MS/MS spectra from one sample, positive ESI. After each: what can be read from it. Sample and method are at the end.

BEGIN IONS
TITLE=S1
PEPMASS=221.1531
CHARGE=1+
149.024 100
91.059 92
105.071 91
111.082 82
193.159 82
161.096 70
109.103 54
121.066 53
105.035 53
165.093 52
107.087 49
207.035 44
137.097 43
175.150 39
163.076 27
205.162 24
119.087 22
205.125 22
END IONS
The ion at 111.082 would be the monomer if this is a proton-bound dimer. Mass differences fit CO to 193.159. Formula: undetermined. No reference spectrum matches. Observed at 0.5 min.

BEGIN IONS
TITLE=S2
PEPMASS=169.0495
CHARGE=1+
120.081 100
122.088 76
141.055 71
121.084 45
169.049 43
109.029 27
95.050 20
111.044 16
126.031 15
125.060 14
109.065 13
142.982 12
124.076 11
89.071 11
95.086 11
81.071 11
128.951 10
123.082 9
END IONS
Mass differences fit CO to 141.055, CO2 to 125.060, C2H4O2 to 109.029, C2H2O3 to 95.050. By mass alone: 141.055 C7H9O3+, 125.060 C7H9O2+, 111.044 C6H7O2+, 109.065 C7H9O+, 109.029 C6H5O2+, 95.050 C6H7O+, 89.071 C3H9N2O+. Formula: undetermined. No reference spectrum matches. Observed at 0.5 min.

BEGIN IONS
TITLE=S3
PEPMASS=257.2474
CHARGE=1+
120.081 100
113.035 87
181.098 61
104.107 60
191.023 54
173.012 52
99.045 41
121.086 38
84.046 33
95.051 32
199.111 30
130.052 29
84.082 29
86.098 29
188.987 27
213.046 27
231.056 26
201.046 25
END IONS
Formula: undetermined. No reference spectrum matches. Observed at 0.5 min.

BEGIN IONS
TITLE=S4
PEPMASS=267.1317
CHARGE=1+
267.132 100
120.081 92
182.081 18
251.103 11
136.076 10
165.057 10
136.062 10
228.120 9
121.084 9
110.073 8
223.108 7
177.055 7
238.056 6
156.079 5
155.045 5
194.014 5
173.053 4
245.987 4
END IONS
By mass alone: 155.045 C6H7N2O3+, 136.062 C5H6N5+. Formula: undetermined. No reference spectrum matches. Observed at 0.6 min.

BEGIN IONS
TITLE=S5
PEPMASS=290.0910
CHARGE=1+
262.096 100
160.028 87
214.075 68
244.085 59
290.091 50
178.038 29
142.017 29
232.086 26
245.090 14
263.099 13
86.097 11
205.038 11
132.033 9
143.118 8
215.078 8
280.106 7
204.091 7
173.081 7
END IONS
Likely metal adduct ion. Observed at 0.6 min.

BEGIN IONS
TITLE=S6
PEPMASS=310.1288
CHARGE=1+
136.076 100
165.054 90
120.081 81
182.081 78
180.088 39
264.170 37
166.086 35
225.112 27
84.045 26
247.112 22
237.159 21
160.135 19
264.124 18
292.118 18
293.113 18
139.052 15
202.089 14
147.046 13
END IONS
C15H20NO6+; most likely C15H19NO6 as [M+H]+. No structure assigned. Class: Carboxylic acids and derivatives. Observed at 0.6 min.
Possible structures for C15H19NO6 [M+H]+ (probability): O=C(O)CCCCC(=O)NC(Cc1ccc(O)cc1)C(=O)O (in silico), p=0.06; CC(CC(=O)O)CC(=O)NC(Cc1ccc(O)cc1)C(=O)O (in silico), p=0.04; something else, p=0.90
Peak assignments: 292.118: C15H18NO5+ (loss of H2O); 264.124: C14H18NO4+ (loss of CH2O2); 225.112: C12H17O4+ (loss of C3H3NO2); 182.081: C9H12NO3+ (loss of C6H8O3); 166.086: C9H12NO2+ (loss of C6H8O4); 165.054: C9H9O3+ (loss of C6H11NO3); 136.076: C8H10NO+ (loss of C7H10O5); 120.081: C8H10N+ (loss of C7H10O6); 84.045: C4H6NO+

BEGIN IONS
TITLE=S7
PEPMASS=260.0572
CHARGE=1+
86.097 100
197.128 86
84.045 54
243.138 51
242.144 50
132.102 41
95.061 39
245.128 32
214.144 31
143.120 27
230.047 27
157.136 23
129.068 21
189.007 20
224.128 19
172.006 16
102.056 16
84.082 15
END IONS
Mass differences fit CH2O to 230.047. By mass alone: 95.061 C5H7N2+. Formula: undetermined. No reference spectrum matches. Observed at 0.6 min.

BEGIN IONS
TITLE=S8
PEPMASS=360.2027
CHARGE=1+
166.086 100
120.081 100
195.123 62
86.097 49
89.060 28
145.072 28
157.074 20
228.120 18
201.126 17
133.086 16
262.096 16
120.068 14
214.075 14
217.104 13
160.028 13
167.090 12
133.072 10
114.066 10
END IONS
By mass alone: 133.086 C6H13O3+, 120.081 C8H10N+, 114.066 C4H8N3O+, 89.060 C4H9O2+, 86.097 C5H12N+. Often a marker: 133.086 (polyethylene glycol unit), 120.081 (phenylalanine immonium), 89.060 (polyethylene glycol unit); isomers are possible. Ranked ion formulas (unconfirmed): C17H30NO7+ (score 0.19, explains 53%). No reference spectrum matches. Observed at 0.6 min.

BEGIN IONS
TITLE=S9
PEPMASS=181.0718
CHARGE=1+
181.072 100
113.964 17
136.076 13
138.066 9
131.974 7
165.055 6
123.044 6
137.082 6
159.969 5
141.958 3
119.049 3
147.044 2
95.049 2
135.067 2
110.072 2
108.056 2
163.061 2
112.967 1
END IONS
Best ion formula, uncertain: C7H9N4O2+. Observed at 0.6 min.

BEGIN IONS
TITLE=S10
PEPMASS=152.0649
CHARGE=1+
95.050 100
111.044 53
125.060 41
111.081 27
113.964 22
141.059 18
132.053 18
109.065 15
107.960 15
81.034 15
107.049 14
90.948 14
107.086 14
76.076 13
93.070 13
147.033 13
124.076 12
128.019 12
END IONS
By mass alone: 107.086 C8H11+, 93.070 C7H9+. Formula: undetermined. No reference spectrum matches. Observed at 0.6 min.

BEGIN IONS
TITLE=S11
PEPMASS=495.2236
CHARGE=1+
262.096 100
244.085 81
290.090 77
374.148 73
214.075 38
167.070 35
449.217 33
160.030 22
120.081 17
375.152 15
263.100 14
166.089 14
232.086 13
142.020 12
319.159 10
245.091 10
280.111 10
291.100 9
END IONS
Mass differences fit CH2O2 to 449.217. By mass alone: 120.081 C8H10N+. Often a marker: 120.081 (phenylalanine immonium); isomers are possible. Formula: undetermined. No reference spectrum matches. Observed at 0.6 min.

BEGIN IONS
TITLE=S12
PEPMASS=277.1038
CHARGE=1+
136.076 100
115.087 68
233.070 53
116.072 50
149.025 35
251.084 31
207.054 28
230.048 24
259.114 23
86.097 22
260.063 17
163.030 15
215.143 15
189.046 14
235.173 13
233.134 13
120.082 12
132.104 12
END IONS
By mass alone: 115.087 C5H11N2O+. Formula: undetermined. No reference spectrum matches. Observed at 0.6 min.

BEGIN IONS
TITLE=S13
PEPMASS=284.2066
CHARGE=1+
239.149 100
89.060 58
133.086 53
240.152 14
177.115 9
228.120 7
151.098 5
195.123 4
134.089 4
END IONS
[M+NH4]+ of C12H26O6; best candidate, uncertain: 3,6,9,12,15-Pentaoxaheptadecan-1-ol, CCOCCOCCOCCOCCOCCO. Class: Organooxygen compounds. Observed at 0.6 min.
Possible structures for C12H26O6 [M+NH4]+ (probability): 3,6,9,12,15-Pentaoxaheptadecan-1-ol, CCOCCOCCOCCOCCOCCO, p=0.54; something else, p=0.46
Peak assignments: 239.149: C10H23O6+ (loss of C2H7N); 195.123: C8H19O5+ (loss of C4H11NO); 133.086: C6H13O3+ (loss of C6H17NO3); 89.060: C4H9O2+ (loss of C8H21NO4)

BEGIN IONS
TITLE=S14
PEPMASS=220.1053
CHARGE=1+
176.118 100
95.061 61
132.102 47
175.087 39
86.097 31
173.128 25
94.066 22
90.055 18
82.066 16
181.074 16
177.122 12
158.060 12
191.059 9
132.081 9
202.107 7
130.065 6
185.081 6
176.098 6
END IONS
By mass alone: 95.061 C5H7N2+, 94.066 C6H8N+, 90.055 C3H8NO2+, 86.097 C5H12N+, 82.066 C5H8N+. Often a marker: 86.097 (leucine or isoleucine immonium); isomers are possible. Formula: undetermined. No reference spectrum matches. Observed at 0.7 min.

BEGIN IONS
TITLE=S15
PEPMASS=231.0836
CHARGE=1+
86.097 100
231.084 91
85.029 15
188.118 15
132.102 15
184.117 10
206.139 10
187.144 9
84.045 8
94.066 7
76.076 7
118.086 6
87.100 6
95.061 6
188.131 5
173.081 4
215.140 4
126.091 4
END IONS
Formula: undetermined. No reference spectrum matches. Observed at 0.7 min.

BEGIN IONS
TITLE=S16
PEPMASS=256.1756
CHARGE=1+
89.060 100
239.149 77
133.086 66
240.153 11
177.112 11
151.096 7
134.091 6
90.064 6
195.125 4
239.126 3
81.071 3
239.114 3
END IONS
Likely pentaethylene glycol, OCCOCCOCCOCCOCCO (C10H22O6, [M+NH4]+). Class: Organooxygen compounds. Observed at 0.7 min.
Possible structures for C10H22O6 [M+NH4]+ (probability): pentaethylene glycol, OCCOCCOCCOCCOCCO, p=0.89; something else, p=0.11
Peak assignments: 239.149: C10H23O6+ (loss of NH3); 177.112: C8H17O4+ (piece *CCOCCOCCOCCO); 151.096: C6H15O4+ (piece *OCCOCCOCCO); 133.086: C6H13O3+ (piece *CCOCCOCCO); 89.060: C4H9O2+ (piece *CCOCCO)

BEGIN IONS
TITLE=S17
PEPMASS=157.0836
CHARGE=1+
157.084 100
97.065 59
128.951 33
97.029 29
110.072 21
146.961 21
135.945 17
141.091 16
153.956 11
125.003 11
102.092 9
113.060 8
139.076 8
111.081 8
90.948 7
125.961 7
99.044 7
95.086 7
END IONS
Best ion formula, uncertain: C6H14NaO3+. The call may need more than this one scan. Observed at 0.7 min.

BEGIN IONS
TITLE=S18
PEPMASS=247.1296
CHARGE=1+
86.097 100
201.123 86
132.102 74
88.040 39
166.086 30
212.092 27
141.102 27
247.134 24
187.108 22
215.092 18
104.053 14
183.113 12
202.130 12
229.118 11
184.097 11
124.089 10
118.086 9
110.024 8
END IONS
C10H19N2O5+; most likely C10H18N2O5 as [M+H]+. No structure assigned. Class: Carboxylic acids and derivatives. Observed at 0.7 min.
Possible structures for C10H18N2O5 [M+H]+ (probability): aspartylleucine, CC(C)CC(NC(=O)C(N)CC(=O)O)C(=O)O, p=0.30; Asp-Ile, CCC(C)C(NC(=O)C(N)CC(=O)O)C(=O)O, p=0.23; something else, p=0.47
Peak assignments: 229.118: C10H17N2O4+ (loss of H2O); 212.092: C10H14NO4+ (loss of H2O + NH3); 201.123: C9H17N2O3+ (loss of CH2O2); 187.108: C8H15N2O3+ (loss of C2H4O2); 184.097: C9H14NO3+ (loss of CH5NO2); 183.113: C9H15N2O2+ (loss of CH2O2 + H2O); 166.086: C9H12NO2+ (loss of CH7NO3); 141.102: C7H13N2O+ (loss of C3H6O4); 132.102: C6H14NO2+ (loss of C4H5NO3); 118.086: C5H12NO2+ (loss of C5H7NO3); 110.024: C5H4NO2+ (loss of C5H15NO3); 88.040: C3H6NO2+ (loss of C7H13NO3); 86.097: C5H12N+ (loss of C5H7NO5)

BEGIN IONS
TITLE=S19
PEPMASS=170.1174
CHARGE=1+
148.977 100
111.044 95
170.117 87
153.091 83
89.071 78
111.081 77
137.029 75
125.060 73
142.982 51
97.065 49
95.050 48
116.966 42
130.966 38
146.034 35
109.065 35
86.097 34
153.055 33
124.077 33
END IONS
Composition C9H16NO2+; not identified further. Possibly formed in the source. Observed at 0.7 min.

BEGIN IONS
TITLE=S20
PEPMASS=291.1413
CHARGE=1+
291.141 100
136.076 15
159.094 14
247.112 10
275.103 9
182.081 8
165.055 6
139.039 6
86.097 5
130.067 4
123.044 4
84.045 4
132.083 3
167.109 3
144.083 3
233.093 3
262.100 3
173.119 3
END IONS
By mass alone: 136.076 C8H10NO+, 123.044 C7H7O2+, 86.097 C5H12N+, 84.045 C4H6NO+. Often a marker: 136.076 (tyrosine immonium), 86.097 (leucine or isoleucine immonium), 84.045 (glutamate or glutamine fragment); isomers are possible. Formula: undetermined. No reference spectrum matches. Observed at 0.7 min.

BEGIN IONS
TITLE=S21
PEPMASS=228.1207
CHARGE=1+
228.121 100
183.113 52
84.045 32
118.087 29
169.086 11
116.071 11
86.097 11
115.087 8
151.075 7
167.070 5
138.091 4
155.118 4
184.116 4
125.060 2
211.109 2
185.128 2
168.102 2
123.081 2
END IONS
Best ion formula, uncertain: C9H19NNaO4+. This ion alone may not settle the call. Observed at 0.8 min.
Peak assignments: 228.121: precursor; 169.086: C9H13O3+ (loss of H6NNaO); 151.075: C9H11O2+ (loss of H8NNaO2); 138.091: C8H12NO+ (loss of CH7NaO3); 125.060: C7H9O2+ (loss of C2H10NNaO2); 118.087: C5H12NO2+ (loss of C4H7NaO2); 116.071: C5H10NO2+ (loss of C4H9NaO2); 86.097: C5H12N+ (loss of C4H7NaO4); 84.045: C4H6NO+ (loss of C5H13NaO3)

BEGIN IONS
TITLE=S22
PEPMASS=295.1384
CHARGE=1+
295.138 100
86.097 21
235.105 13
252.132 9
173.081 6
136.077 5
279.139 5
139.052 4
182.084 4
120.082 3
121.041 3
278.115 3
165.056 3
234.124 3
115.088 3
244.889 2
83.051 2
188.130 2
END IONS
Mass differences fit HNCO to 252.132. By mass alone: 86.097 C5H12N+. Often a marker: 86.097 (leucine or isoleucine immonium); isomers are possible. Formula: undetermined. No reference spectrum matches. Observed at 0.8 min.

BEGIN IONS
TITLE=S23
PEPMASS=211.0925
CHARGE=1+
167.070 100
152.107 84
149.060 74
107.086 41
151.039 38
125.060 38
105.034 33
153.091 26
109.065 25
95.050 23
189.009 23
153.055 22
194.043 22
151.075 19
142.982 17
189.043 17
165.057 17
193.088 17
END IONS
By mass alone: 95.050 C6H7O+. Formula: undetermined. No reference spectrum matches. Observed at 0.8 min.

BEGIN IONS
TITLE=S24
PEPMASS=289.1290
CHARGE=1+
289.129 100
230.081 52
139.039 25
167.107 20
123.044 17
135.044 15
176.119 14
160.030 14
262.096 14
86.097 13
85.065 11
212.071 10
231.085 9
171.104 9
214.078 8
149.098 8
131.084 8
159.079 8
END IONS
Best ion formula, uncertain: C14H17N4O3+. A better scan would help confirm this. Observed at 0.8 min.
Peak assignments: 289.129: precursor; 230.081: C13H12NO3+ (loss of CH5N3); 212.071: C13H10NO2+ (loss of CH7N3O); 176.119: C10H14N3+ (loss of C4H3NO3); 171.104: C12H13N+•; 167.107: C10H15O2+ (loss of C4H2N4O); 159.079: C9H9N3+•; 139.039: C7H7O3+ (loss of C7H10N4); 135.044: C8H7O2+ (loss of C6H10N4O); 123.044: C7H7O2+ (loss of C7H10N4O); 86.097: C5H12N+; 85.065: C5H9O+

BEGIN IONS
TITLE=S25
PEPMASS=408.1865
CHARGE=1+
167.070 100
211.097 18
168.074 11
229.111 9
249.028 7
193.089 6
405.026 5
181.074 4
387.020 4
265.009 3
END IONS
Tentatively COc1cc(CC(O)CO)cc(OC)c1OC1OC(CO)C(O)C(O)C1O or a related isomer (C17H26O10, [M+NH4]+). Observed at 0.9 min.
Possible structures for C17H26O10 [M+NH4]+ (probability): COc1cc(CC(O)CO)cc(OC)c1OC1OC(CO)C(O)C(O)C1O, p=0.52; Todatriol glucoside, COc1cc(CC(O)COC2OC(CO)C(O)C(O)C2O)cc(O)c1OC, p=0.10; COc1cc(CC(O)COC2OC(CO)C(O)C(O)C2O)cc(OC)c1O, p=0.06; something else, p=0.32
Peak assignments: 211.097: C11H15O4+ (loss of C6H15NO6); 167.070: C9H11O3+

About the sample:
Sample origin: Homo sapiens
Mass spectrometer: Q Exactive
Preparation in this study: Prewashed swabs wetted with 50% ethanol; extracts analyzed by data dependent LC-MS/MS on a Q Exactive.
Extract: 50% ethanol swab
Material: skin and surface swab
Project: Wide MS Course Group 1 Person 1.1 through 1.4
